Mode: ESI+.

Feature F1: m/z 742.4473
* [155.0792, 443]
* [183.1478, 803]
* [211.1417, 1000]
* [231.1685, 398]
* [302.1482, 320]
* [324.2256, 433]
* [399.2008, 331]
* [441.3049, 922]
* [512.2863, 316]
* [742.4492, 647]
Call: [M+H]+ of C38H59N7O8; a weak lead is CCC(C)C(NC(=O)C(NC(=O)C1CCCN1C(=O)C(Cc1ccccc1)NC(=O)C1CCCN1C(=O)CN)C(C)CC)C(=O)NC(C(=O)O)C(C)C or something close to it. Class: Polypeptides. It comes off at 5.2 min.
Peak assignments: 742.4492 C38H60N7O8+ precursor; 512.2863 C27H38N5O5+; 441.3049 C22H41N4O5+; 324.2256 C17H30N3O3+; 302.1482 C16H20N3O3+; 231.1685 C11H23N2O3+; 183.1478 C10H19N2O+
Structure candidates for C38H59N7O8 [M+H]+, most likely first: CCC(C)C(NC(=O)C(NC(=O)C1CCCN1C(=O)C(Cc1ccccc1)NC(=O)C1CCCN1C(=O)CN)C(C)CC)C(=O)NC(C(=O)O)C(C)C 0.42; CCC(C)C(NC(=O)C1CCCN1C(=O)C(Cc1ccccc1)NC(=O)C1CCCN1C(=O)CN)C(=O)NC(CC(C)C)C(=O)NC(C(=O)O)C(C)C 0.12; other 0.46

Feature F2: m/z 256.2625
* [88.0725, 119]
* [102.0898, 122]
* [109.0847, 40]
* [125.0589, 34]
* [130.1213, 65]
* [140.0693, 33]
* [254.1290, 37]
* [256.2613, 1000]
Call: The ion is C16H34NO+. This scan alone may not settle the call. It comes off at 6.6 min.

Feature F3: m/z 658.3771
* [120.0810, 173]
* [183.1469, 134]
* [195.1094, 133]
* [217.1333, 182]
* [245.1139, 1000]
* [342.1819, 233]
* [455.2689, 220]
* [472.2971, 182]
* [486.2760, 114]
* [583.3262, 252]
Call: Small ions: 120.0810 C8H10N+. It comes off at 5.6 min.

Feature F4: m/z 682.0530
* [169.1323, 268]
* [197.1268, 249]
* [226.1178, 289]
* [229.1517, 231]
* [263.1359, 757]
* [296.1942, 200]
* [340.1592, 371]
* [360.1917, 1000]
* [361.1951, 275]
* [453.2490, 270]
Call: Unassigned. It comes off at 5.5 min.

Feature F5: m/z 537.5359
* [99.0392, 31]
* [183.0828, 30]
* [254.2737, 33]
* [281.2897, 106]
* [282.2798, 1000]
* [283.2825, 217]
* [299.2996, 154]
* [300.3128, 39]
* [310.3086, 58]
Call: C34H69N2O2+; most likely C34H68N2O2 as [M+H]+. No structure assigned. This scan alone may not settle the call. It comes off at 6.3 min.
Peak assignments: 310.3086 C20H40NO+; 282.2798 C18H36NO+
Structure candidates for C34H68N2O2 [M+H]+, most likely first: N-[2-(hexadecanoylamino)ethyl]hexadecanamide, CCCCCCCCCCCCCCCC(=O)NCCNC(=O)CCCCCCCCCCCCCCC 0.45; other 0.55

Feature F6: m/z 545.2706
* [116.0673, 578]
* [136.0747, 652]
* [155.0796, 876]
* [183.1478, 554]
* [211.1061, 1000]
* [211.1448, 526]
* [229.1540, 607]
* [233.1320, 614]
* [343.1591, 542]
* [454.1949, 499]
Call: Ranked ion formulas (unconfirmed): C25H41N2O11+ (score 0.10, explains 90%). It comes off at 5.2 min.

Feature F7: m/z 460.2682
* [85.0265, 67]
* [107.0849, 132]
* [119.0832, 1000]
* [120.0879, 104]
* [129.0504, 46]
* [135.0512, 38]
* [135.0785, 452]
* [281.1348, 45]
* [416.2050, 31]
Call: The ion is C26H38NO6+. This scan alone may not settle the call. Much of the strong signal is not assigned to this ion. It comes off at 6.1 min.

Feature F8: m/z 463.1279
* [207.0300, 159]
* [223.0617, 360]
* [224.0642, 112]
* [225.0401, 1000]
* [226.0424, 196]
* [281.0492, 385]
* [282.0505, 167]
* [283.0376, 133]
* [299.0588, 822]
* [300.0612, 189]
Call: Unknown. It comes off at 6.5 min.

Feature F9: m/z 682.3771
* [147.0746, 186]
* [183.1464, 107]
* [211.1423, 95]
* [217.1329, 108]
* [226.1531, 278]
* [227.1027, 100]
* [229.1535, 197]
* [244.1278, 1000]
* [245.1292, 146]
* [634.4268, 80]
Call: Ion formula probably C31H52N7O10+. It comes off at 5.2 min.
Peak assignments: 229.1535 C11H21N2O3+; 226.1531 C11H20N3O2+; 217.1329 C13H17N2O+; 211.1423 C11H19N2O2+

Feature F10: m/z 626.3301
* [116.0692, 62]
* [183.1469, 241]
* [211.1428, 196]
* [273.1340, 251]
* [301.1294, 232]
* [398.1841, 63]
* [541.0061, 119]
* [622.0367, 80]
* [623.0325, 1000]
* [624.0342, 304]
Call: C31H44N7O7+; most likely C31H43N7O7 as [M+H]+. No structure assigned. Much of the strong signal is not assigned to this ion. It comes off at 6.0 min.

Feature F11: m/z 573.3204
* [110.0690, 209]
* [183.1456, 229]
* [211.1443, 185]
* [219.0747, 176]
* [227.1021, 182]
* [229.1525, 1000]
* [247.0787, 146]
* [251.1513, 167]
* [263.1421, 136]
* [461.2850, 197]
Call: Ion formula probably C25H45N6O9+. It comes off at 5.5 min.
Peak assignments: 263.1421 C19H19O+; 251.1513 C17H19N2+; 229.1525 C11H21N2O3+; 219.0747 C11H11N2O3+; 211.1443 C11H19N2O2+

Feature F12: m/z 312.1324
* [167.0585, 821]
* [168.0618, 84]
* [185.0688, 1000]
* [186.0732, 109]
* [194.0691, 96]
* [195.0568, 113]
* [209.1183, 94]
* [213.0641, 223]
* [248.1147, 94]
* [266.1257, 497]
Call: Tentatively CC(C)C(NC(=O)c1cc2c(cn1)[nH]c1ccccc12)C(=O)O (C17H17N3O3, [M+H]+). It comes off at 6.1 min.
Peak assignments: 266.1257 C16H16N3O+ (CH2O2 lost); 213.0641 C12H9N2O2+ (C5H9NO lost); 194.0691 C12H8N3+; 185.0688 C11H9N2O+; 167.0585 C11H7N2+
Structure candidates for C17H17N3O3 [M+H]+, most likely first: CC(C)C(NC(=O)c1cc2c(cn1)[nH]c1ccccc12)C(=O)O 0.58; CC(C)C(NC(=O)c1nccc2c1[nH]c1ccccc12)C(=O)O (in silico) 0.05; other 0.37

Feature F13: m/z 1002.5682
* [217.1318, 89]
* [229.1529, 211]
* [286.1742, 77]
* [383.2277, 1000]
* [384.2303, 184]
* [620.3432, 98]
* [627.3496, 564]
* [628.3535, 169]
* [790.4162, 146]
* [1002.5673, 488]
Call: C52H76N9O11+; most likely C52H75N9O11 as [M+H]+. No structure assigned. It comes off at 5.3 min.
Peak assignments: 1002.5673 C52H76N9O11+ precursor; 229.1529 C11H21N2O3+; 217.1318 C13H17N2O+

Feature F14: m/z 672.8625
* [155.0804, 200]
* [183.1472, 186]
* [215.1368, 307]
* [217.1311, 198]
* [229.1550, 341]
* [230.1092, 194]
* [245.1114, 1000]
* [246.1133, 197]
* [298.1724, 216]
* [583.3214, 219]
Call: Unknown. It comes off at 5.2 min.

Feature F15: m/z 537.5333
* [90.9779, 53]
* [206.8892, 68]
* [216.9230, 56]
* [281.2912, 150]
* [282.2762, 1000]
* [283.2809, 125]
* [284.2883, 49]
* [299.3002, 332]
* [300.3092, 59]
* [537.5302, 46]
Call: [M+H]+ of C34H68N2O2; a weak lead is N-[2-(hexadecanoylamino)ethyl]hexadecanamide, CCCCCCCCCCCCCCCC(=O)NCCNC(=O)CCCCCCCCCCCCCCC or something close to it. This scan alone may not settle the call. It comes off at 7.0 min.
Peak assignments: 537.5302 C34H69N2O2+ precursor; 282.2762 C18H36NO+
Structure candidates for C34H68N2O2 [M+H]+, most likely first: N-[2-(hexadecanoylamino)ethyl]hexadecanamide, CCCCCCCCCCCCCCCC(=O)NCCNC(=O)CCCCCCCCCCCCCCC 0.70; other 0.30

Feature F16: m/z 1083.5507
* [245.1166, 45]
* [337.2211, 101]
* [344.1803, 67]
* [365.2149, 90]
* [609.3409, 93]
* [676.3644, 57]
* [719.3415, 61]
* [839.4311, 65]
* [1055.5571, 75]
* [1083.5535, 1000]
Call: Losses from the precursor: CO to 1055.5571. It comes off at 5.9 min.

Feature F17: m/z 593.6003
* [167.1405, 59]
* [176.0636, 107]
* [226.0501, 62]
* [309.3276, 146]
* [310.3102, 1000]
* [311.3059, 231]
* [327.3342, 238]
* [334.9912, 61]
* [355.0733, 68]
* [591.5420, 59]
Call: [M+H]+ of C38H76N2O2; probably CCCCCCCCCCCCCCCCCC(=O)NCCNC(=O)CCCCCCCCCCCCCCCCC or a near isomer. Class: Fatty Acyls. It comes off at 6.9 min.
Peak assignments: 327.3342 C20H43N2O+; 311.3059 C19H39N2O+; 310.3102 C20H40NO+; 309.3276 C20H41N2+
Structure candidates for C38H76N2O2 [M+H]+, most likely first: CCCCCCCCCCCCCCCCCC(=O)NCCNC(=O)CCCCCCCCCCCCCCCCC 0.73; other 0.27

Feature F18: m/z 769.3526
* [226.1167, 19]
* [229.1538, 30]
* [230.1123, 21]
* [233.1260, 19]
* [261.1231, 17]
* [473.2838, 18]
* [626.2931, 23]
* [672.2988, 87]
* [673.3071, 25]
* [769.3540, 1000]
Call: C39H50N6NaO9+; most likely C39H50N6O9 as [M+Na]+. No structure assigned. Class: Polypeptides. This ion alone may not settle the call. It comes off at 5.3 min.

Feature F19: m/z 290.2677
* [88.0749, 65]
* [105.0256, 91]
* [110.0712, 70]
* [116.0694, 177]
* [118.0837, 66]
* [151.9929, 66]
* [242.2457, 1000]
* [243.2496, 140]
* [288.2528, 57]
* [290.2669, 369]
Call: Ion formula probably C16H36NO3+. This scan alone may not settle the call. It comes off at 6.0 min.
Peak assignments: 290.2669 C16H36NO3+ precursor; 242.2457 C15H32NO+ (CH4O2 lost); 116.0694 C5H10NO2+; 88.0749 C4H10NO+

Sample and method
Sample origin: Staphylococcus aureus
Acquired on: impact
Study design: Untargeted LC-MS/MS metabolomics of Staphylococcus aureus strains grown in liquid culture in two media, CA-MHB and RPMI with 10% LB. Cultures were sampled at several time points across growth, which supports comparisons of medium and strain.
Strain: LAC
Time: 1.5 h
Method: positive polarity, MS2
Medium: CA-MHB
Dataset: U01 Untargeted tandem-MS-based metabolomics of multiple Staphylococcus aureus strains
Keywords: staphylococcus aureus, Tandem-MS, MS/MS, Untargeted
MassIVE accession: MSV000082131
